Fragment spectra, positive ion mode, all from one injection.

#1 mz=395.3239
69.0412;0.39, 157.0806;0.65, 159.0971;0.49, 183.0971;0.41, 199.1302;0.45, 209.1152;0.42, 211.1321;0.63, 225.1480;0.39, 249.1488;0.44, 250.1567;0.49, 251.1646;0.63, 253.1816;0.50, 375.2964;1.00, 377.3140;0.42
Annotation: Precursor loses H2O to 377.3140. Retention 6.6 min.

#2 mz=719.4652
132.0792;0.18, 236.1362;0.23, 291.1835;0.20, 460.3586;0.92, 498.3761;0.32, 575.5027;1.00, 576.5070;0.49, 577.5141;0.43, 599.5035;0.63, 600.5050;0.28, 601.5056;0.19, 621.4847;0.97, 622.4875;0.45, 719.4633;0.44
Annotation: Tentative composition C39H69NaO8P+. A better scan would help confirm this. Retention 6.7 min.

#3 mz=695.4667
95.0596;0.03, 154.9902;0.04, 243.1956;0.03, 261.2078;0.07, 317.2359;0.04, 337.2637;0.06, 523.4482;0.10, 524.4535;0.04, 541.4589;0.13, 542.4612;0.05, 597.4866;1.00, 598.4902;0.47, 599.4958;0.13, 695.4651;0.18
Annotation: Tentative composition C39H68O8P+. Retention 6.9 min.
Peaks:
- 695.4651: C39H68O8P+ precursor
- 597.4866: C39H65O4+ (H3PO4 lost)
- 541.4589: C36H61O3+
- 154.9902: C6H4O3P+

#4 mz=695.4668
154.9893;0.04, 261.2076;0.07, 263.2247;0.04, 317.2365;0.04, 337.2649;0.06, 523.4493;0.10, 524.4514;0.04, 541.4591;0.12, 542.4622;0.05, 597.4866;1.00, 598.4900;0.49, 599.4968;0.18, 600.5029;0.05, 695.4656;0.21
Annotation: Tentative composition C39H68O8P+. Retention 6.9 min.
Peaks:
- 695.4656: C39H68O8P+ precursor
- 597.4866: C39H65O4+ (H3PO4 lost)
- 541.4591: C36H61O3+

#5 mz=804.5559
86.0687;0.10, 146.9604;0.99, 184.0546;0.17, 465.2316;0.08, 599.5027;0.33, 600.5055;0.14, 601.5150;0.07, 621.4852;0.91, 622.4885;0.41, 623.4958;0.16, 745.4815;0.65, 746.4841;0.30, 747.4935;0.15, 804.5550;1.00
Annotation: Tentatively the lipid PC 36:4 (C44H80NO8P, [M+Na]+). A better scan would help confirm this. Retention 6.9 min.
Peaks:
- 804.5550: C44H80NNaO8P+ precursor
- 747.4935: C41H73NaO8P+ (C3H7N lost)
- 745.4815: C41H71NaO8P+ (C3H9N lost)
- 601.5150: C37H70NaO4+

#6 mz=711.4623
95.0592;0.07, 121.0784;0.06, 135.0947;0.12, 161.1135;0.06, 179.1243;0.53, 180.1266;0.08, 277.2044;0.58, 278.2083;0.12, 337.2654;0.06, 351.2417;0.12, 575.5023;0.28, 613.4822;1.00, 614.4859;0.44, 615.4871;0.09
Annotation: Precursor loses H3PO4 to 613.4822. Retention 7.0 min.

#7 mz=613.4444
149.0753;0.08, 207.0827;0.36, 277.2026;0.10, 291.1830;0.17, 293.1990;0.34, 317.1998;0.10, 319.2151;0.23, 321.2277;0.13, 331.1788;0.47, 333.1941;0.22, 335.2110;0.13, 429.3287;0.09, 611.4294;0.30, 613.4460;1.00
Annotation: No confident match or formula. Retention 7.0 min.

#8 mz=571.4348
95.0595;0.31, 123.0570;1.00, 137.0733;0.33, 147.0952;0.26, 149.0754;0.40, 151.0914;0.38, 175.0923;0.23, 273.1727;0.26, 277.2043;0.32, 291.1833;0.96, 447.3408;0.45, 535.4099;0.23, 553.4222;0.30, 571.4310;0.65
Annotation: Precursor loses H2O to 553.4222. Retention 6.7 min.

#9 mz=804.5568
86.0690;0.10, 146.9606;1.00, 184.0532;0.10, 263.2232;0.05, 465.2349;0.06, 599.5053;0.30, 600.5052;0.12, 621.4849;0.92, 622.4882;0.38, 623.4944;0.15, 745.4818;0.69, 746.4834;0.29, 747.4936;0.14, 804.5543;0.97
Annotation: Tentatively the lipid PC 36:4 (C44H80NO8P, [M+Na]+). A better scan would help confirm this. Retention 7.0 min.
Peaks:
- 804.5543: C44H80NNaO8P+ precursor
- 747.4936: C41H73NaO8P+ (C3H7N lost)
- 745.4818: C41H71NaO8P+ (C3H9N lost)
- 599.5053: C39H67O4+

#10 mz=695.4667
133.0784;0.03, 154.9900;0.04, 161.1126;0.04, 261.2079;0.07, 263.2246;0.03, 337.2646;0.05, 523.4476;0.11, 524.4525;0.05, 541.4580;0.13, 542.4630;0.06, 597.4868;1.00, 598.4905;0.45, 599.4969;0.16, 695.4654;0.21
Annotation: Tentative composition C39H68O8P+. Retention 6.9 min.
Peaks:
- 695.4654: C39H68O8P+ precursor
- 597.4868: C39H65O4+ (H3PO4 lost)

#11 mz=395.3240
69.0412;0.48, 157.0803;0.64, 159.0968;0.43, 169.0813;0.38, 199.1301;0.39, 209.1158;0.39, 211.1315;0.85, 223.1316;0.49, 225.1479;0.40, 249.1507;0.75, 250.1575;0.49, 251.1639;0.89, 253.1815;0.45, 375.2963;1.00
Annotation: Unknown. Retention 6.5 min.

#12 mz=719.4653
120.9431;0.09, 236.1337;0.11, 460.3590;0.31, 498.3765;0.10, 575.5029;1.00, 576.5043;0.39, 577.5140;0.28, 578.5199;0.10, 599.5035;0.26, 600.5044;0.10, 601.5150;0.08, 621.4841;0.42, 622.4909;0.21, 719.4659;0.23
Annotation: Ion C39H69NaO8P+, likely [M+Na]+ of C39H69O8P; structure open. Class: Glycerophospholipids. A better scan would help confirm this. Retention 6.7 min.
Peaks:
- 719.4659: C39H69NaO8P+ precursor
- 622.4909: C39H67NaO4+•
- 621.4841: C39H66NaO4+ (H3PO4 lost)
- 599.5035: C37H68NaO4+

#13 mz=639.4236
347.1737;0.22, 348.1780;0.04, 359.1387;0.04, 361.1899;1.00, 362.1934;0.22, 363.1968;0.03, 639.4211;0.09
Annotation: Tentative composition C37H60NaO7+. This ion alone may not settle the call. Some main peaks are unassigned, so the spectrum may be mixed. Retention 6.5 min.

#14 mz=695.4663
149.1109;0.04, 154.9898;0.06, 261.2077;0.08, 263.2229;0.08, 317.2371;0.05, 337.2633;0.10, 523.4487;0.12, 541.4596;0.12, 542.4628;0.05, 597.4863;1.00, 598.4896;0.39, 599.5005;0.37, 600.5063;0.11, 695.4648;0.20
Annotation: Tentative composition C39H68O8P+. Retention 6.8 min.
Peaks:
- 599.5005: C39H67O4+ (HO4P lost)
- 597.4863: C39H65O4+ (H3PO4 lost)
- 541.4596: C36H61O3+
- 263.2229: C14H31O4+
- 154.9898: C6H4O3P+

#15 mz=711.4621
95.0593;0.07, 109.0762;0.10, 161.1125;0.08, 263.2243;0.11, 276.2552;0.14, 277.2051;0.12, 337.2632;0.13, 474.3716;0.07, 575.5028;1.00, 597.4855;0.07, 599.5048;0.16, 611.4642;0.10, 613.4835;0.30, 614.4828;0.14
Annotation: Precursor loses H3PO4 to 613.4835. Fragments with one fitting formula: 109.0762 C6H9N2+. Retention 6.9 min.

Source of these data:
Species: Cantharellus cascadensis
Mass spectrometer: impact HD
Material: mushroom fruiting body tissue
Setting: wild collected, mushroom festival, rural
Extract: methanol
Title: Mount Pisgah Mushrooms 2019 Samples
Keywords: Mushrooms, Mount Pisgah
MassIVE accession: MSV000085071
